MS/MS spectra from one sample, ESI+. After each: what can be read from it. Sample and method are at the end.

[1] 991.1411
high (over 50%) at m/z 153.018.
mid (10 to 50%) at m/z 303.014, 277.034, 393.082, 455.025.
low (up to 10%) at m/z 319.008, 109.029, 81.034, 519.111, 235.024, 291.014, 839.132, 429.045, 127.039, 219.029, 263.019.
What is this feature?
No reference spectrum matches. No confident formula. By mass alone: 109.029 C6H5O2+, 81.034 C5H5O+. RT = 5.4 min

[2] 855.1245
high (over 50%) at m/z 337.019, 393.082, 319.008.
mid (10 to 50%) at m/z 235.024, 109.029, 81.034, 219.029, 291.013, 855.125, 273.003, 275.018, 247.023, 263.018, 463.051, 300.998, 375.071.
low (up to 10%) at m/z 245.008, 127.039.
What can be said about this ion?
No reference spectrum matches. No confident formula. By mass alone: 109.029 C6H5O2+, 81.034 C5H5O+. RT = 5.4 min

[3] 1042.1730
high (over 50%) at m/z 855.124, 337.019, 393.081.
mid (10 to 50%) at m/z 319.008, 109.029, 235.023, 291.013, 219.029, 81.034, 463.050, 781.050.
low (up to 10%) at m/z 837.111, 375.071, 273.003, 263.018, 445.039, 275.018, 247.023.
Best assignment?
Ion formula probably C45H40NO28+. Another ion of the same compound would help confirm this. Estimated probability 0.74. RT = 5.4 min.
Peak assignments: m/z 855.124 C38H31O23+; m/z 781.050 C34H21O22+; m/z 463.050 C20H15O13+; m/z 393.081 C18H17O10+; m/z 375.071 C18H15O9+; m/z 337.019 C14H9O10+; m/z 291.013 C13H7O8+; m/z 275.018 C13H7O7+; m/z 263.018 C12H7O7+; m/z 235.023 C11H7O6+; m/z 219.029 C11H7O5+; m/z 109.029 C6H5O2+; m/z 81.034 C5H5O+

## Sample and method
Organism: Boswellia sacra
Instrument: Orbitrap Fusion
Material: leaf
Setting: botanical garden, adult live plants
Study: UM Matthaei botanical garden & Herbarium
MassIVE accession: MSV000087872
